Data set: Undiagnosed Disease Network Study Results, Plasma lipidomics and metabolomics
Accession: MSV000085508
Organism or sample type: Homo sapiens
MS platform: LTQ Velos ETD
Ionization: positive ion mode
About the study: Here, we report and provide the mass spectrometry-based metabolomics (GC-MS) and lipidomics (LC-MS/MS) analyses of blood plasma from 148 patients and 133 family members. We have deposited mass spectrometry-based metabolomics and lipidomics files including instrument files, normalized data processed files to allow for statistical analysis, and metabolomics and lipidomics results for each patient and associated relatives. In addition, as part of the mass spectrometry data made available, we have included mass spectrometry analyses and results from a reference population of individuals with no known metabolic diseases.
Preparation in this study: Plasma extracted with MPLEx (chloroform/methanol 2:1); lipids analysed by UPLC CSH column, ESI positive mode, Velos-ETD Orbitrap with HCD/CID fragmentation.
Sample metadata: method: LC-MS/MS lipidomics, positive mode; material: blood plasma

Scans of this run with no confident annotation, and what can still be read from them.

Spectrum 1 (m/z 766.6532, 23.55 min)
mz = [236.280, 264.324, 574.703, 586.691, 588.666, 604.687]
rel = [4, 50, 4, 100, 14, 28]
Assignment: Ion formula C46H88NO7+; adduct and structure open. This scan alone may not settle the call. Much of the strong signal is not assigned to this ion.

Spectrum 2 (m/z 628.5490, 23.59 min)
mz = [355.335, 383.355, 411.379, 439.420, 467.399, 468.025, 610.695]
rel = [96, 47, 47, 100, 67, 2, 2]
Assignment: Ion formula C37H74NO6+; adduct and structure open. This scan alone may not settle the call.

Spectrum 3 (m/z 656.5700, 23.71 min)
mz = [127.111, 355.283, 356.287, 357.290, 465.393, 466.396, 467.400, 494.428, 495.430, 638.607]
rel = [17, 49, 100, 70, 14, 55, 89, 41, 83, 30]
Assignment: By mass alone: 127.111 C8H15O+. Formula: undetermined. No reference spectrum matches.

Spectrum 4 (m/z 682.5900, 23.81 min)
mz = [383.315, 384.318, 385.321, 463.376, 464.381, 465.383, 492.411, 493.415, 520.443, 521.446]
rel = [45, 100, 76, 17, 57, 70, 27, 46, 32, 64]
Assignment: Formula: undetermined. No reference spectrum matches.

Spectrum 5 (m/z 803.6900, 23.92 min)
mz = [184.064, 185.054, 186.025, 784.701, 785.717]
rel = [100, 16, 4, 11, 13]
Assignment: Ion formula probably C46H94N2O6P+. The selected precursor is its M+2 isotope peak.

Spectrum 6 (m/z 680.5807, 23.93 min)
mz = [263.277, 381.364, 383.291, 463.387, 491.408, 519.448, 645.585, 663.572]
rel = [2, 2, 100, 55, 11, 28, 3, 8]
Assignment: Ion formula probably C41H78NO6+. This scan alone may not settle the call. Much of the strong signal is not assigned to this ion.

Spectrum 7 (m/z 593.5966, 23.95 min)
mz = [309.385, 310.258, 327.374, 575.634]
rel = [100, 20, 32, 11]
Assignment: Ion formula probably C38H77N2O2+. This scan alone may not settle the call. Much of the strong signal is not assigned to this ion.

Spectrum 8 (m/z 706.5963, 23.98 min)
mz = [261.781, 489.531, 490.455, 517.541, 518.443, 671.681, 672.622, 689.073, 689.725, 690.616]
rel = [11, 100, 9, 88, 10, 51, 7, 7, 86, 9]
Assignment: Ion formula C43H80NO6+; adduct and structure open. This scan alone may not settle the call.

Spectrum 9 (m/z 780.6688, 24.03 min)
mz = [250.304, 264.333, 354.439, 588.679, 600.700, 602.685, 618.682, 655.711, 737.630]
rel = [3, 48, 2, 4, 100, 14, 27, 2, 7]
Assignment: Ion formula C47H90NO7+; adduct and structure open. This scan alone may not settle the call. Much of the strong signal is not assigned to this ion.

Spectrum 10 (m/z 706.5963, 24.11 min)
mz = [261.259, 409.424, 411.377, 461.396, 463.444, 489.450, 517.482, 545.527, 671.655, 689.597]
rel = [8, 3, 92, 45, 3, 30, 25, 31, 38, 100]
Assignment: Ion formula probably C43H80NO6+.

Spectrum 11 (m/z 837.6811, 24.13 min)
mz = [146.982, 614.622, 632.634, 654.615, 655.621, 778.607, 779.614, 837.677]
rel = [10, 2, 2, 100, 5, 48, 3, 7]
assignment = ["C2H5NaO4P+", "", "", "", "", "C44H86NNaO6P+ (C3H9N lost)", "", "C47H95N2NaO6P+ precursor"]
Assignment: Probably SM 42:1;O2, C47H95N2O6P, as [M+Na]+.

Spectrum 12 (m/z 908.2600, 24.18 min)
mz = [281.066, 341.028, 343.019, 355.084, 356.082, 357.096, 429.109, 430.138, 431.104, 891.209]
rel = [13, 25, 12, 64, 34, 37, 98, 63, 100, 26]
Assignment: Likely siloxane background ion. This scan alone may not settle the call.

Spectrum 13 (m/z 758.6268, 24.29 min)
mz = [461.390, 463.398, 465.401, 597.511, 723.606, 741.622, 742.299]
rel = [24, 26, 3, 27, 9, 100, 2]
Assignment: Ion formula probably C47H84NO6+.

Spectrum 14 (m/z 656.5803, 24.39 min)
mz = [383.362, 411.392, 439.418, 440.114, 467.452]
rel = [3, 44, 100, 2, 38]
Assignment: Ion formula C39H78NO6+; adduct and structure open. This scan alone may not settle the call.

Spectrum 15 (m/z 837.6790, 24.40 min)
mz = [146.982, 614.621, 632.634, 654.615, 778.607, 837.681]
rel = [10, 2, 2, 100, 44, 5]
assignment = ["C2H5NaO4P+", "", "", "", "C44H86NNaO6P+ (C3H9N lost)", "C47H95N2NaO6P+ precursor"]
Assignment: Probably SM 42:1;O2, C47H95N2O6P, as [M+Na]+.

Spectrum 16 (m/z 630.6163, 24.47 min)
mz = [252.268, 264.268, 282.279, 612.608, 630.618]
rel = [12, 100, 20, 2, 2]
assignment = ["C17H34N+", "C18H34N+", "C18H36NO+", "", "C42H80NO2+ precursor"]
Assignment: Tentatively the lipid Cer 42:2;O2 (C42H81NO3, [M+H-H2O]+).

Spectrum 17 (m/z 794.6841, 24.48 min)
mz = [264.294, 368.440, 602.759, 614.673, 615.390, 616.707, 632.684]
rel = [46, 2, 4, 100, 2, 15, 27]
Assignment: Likely formula C48H93NO8 ([M+H-H2O]+, ion C48H92NO7+). Likely class: Sphingolipids. This scan alone may not settle the call.

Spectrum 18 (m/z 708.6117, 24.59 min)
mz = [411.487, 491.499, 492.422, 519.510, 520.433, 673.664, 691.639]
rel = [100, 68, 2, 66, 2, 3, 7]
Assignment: Ion formula C43H82NO6+; adduct and structure open. This scan alone may not settle the call.

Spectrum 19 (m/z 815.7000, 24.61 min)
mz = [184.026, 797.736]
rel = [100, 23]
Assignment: Ion formula probably C47H96N2O6P+. This scan alone may not settle the call.

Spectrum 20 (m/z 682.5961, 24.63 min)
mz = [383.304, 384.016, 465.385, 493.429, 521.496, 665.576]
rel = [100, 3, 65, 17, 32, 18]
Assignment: Ion formula probably C41H80NO6+.

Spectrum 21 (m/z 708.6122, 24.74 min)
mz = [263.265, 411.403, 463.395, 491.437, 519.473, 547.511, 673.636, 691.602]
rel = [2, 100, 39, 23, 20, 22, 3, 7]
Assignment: Ion formula C43H82NO6+; adduct and structure open. This scan alone may not settle the call.

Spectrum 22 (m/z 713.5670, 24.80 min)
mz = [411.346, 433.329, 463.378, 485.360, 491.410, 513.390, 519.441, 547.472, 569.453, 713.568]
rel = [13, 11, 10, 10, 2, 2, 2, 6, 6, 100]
assignment = ["C25H47O4+", "C25H46NaO4+", "C29H51O4+", "C29H50NaO4+", "C31H55O4+", "C31H54NaO4+", "C33H59O4+", "C35H63O4+", "C35H62NaO4+", "C43H78NaO6+ precursor"]
Assignment: Ion formula probably C43H78NaO6+.

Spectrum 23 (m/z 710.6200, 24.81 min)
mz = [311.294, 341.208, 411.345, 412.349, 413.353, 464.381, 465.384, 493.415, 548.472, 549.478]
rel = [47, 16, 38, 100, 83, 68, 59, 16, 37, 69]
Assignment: Formula: undetermined. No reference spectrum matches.

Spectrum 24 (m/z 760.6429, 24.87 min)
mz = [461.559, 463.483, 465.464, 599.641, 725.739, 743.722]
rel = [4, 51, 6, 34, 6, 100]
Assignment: Ion formula probably C47H86NO6+. Much of the strong signal is not assigned to this ion.

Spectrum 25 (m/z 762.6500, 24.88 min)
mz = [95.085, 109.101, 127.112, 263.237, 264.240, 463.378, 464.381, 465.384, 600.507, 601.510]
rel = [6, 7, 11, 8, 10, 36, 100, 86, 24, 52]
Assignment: By mass alone: 127.112 C8H15O+, 109.101 C8H13+, 95.085 C7H11+. Formula: undetermined. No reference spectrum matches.

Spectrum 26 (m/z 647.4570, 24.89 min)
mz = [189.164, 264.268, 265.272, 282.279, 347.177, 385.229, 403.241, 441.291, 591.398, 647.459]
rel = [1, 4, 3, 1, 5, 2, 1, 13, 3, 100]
assignment = ["C14H21+", "", "", "", "C20H28O3P+", "", "", "", "", "C42H64O3P+ precursor"]
Assignment: Likely formula C42H63O3P ([M+H]+, ion C42H64O3P+). Likely class: Benzene and substituted derivatives.
Structure candidates for C42H63O3P [M+H]+, most likely first: Irgafos 168, CC(C)(C)c1ccc(OP(Oc2ccc(C(C)(C)C)cc2C(C)(C)C)Oc2ccc(C(C)(C)C)cc2C(C)(C)C)c(C(C)(C)C)c1 (0.30) | tris(3,5-ditert-butylphenyl) phosphite, CC(C)(C)c1cc(OP(Oc2cc(C(C)(C)C)cc(C(C)(C)C)c2)Oc2cc(C(C)(C)C)cc(C(C)(C)C)c2)cc(C(C)(C)C)c1 (0.04) | something else (0.66)

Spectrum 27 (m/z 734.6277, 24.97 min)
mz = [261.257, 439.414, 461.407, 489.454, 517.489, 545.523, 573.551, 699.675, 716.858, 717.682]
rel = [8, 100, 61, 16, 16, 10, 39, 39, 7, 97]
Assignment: Ion formula probably C45H84NO6+. This scan alone may not settle the call.

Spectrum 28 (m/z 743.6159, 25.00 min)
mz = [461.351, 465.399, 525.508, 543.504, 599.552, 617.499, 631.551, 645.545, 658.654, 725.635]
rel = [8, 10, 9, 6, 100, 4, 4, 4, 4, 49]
assignment = ["", "", "", "", "C44H71+", "", "", "C41H73O5+ (C6H10O lost)", "", ""]
Assignment: Likely formula C47H82O6 ([M+H]+, ion C47H83O6+). This scan alone may not settle the call.

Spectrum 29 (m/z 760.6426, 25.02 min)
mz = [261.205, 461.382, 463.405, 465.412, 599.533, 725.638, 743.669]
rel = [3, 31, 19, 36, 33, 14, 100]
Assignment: Ion formula C47H86NO6+; adduct and structure open. This scan alone may not settle the call.

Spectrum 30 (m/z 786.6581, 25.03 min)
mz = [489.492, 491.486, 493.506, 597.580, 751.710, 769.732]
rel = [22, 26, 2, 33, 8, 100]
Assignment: Ion formula probably C49H88NO6+. Much of the strong signal is not assigned to this ion.

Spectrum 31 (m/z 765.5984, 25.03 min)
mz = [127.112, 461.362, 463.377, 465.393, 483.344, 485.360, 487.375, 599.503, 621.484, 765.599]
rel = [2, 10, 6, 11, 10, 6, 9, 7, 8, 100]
assignment = ["C8H15O+", "C29H49O4+", "C29H51O4+", "C29H53O4+", "C29H48NaO4+", "C29H50NaO4+", "C29H52NaO4+", "C39H67O4+", "C39H66NaO4+", "C47H82NaO6+ precursor"]
Assignment: Ion formula probably C47H82NaO6+.

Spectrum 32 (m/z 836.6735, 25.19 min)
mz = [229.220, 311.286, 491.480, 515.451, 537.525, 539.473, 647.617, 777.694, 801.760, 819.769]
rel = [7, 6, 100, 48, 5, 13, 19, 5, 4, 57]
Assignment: Ion formula probably C53H90NO6+.

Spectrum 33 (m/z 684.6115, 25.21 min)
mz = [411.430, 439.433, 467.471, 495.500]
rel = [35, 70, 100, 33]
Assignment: Ion formula C41H82NO6+; adduct and structure open. This scan alone may not settle the call.

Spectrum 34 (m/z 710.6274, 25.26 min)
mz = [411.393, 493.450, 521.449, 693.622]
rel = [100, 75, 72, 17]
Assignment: Ion formula probably C43H84NO6+.
